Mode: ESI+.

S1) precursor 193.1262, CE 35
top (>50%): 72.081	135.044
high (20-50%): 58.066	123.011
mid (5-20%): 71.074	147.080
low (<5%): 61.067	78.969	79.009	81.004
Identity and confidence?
Best ion formula, uncertain: C8H18NO4+. The selected precursor is its M+1 isotope peak. Confidence 0.74. It comes off at 10.8 min.

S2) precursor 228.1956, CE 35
top (>50%): 141.001	170.027
high (20-50%): 95.050 [C6H7O+]	95.086 [C7H11+]	109.101 [C8H13+]	175.148 [C13H19+ (2 H2O + NH3 lost)]
mid (5-20%): 55.055 [C4H7+]	57.071 [C4H9+]	67.055 [C5H7+]	69.071 [C5H9+]	70.066 [C4H8N+]	71.050 [C4H7O+]	77.039 [C6H5+]	81.071 [C6H9+]	83.086 [C6H11+]	97.102 [C7H13+]	105.045	140.077	158.027	166.159 [C11H20N+ (C2H6O2 lost)]	172.043	193.159 [C13H21O+ (H2O + NH3 lost)]	212.165 [C12H22NO2+ (CH4 lost)]	228.196 [C13H26NO2+ (precursor)]
low (<5%): 72.875	146.862
What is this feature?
Ion formula C13H26NO2+; adduct and structure open. Confidence 1.00. The spectrum may be mixed. It comes off at 10.8 min.

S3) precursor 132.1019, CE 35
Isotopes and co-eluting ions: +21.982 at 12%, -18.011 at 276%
top (>50%): 132.102 [C6H14NO2+ (precursor)]
high (20-50%): 73.029 [C3H5O2+ (C3H9N lost)]
mid (5-20%): 60.082 [C3H10N+ (C3H4O2 lost)]
low (<5%): 58.066 [C3H8N+ (C3H6O2 lost)]	61.051	68.882	71.952	79.934	86.061 [C4H8NO+ (C2H6O lost)]	86.097 [C5H12N+ (CH2O2 lost)]	121.046
Annotation?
Ion formula C6H14NO2+; adduct and structure open. A better scan would help confirm this. Confidence 0.98. It comes off at 11.0 min.
Structure candidates for C6H14NO2 [M]+, most likely first: 2-formyloxyethyl(trimethyl)azanium, C[N+](C)(C)CCOC=O, p=0.42; none of these, p=0.58

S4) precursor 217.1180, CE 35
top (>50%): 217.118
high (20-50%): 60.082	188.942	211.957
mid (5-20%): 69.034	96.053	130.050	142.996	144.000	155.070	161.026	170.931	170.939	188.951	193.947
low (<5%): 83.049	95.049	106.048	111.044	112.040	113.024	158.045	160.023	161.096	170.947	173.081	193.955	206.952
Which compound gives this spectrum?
Ion formula C9H17N2O4+; adduct and structure open. This ion alone may not settle the call. The spectrum may be mixed. It comes off at 11.1 min.

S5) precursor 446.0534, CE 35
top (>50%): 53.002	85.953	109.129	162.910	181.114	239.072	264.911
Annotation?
Best ion formula, uncertain: C20H21BrN3O2S+. A better scan would help confirm this. Much of the strong signal is not assigned to this ion. It comes off at 11.1 min.

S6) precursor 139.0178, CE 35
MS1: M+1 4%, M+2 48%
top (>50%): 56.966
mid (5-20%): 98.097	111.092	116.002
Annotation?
Probably not a sample metabolite as such: calcium adduct ion, CaC4H7N2O+. A better scan would help confirm this. Confidence 0.91. It comes off at 11.1 min.

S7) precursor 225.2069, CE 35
top (>50%): 96.081 [C6H10N+]	208.181 [C12H22N3+ (NH3 lost)]	225.207 [C12H25N4+ (precursor)]
high (20-50%): 70.066 [C4H8N+]	134.999	153.009	158.015	176.026
mid (5-20%): 57.077	68.028	72.066	83.074	113.107 [C6H13N2+]	136.112 [C9H14N+ (C3H11N3 lost)]	139.123 [C8H15N2+ (C4H10N2 lost)]	141.110	155.837	161.201	179.006	180.175	222.820
Which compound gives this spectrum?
Best ion formula, uncertain: C12H25N4+. This spectrum alone may not be enough to confirm it. Confidence 0.80. It comes off at 11.1 min.
Structure candidates for C12H24N4 [M+H]+, most likely first: CC1CC2NC(C)NC3NC(C)CC(N1)C23, p=0.17; 5,12-dimethyl-1,4,8,11-tetrazacyclotetradeca-4,11-diene, CC1=NCCNCCC(C)=NCCNCC1, p=0.11; CC1CC2NC(C)CC3NC(C)CC(N1)N32, p=0.04; none of these, p=0.68

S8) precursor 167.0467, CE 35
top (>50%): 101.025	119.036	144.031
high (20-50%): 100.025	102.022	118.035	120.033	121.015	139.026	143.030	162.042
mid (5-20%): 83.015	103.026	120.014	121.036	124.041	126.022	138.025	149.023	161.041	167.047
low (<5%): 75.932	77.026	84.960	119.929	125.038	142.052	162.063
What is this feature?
No annotation. The spectrum may be mixed. It comes off at 11.2 min.

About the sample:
Mass spectrometer: Q Exactive
Treatment: unamended control (no labelled homarine)
Method: HILIC positive mode DDA
Latitude and longitude as deposited: 48.15 N, 123.01 W
Setting: Puget Sound seawater, 8 m depth, summer
Time: 0 hours
Material: marine particulate matter on filter
Dataset: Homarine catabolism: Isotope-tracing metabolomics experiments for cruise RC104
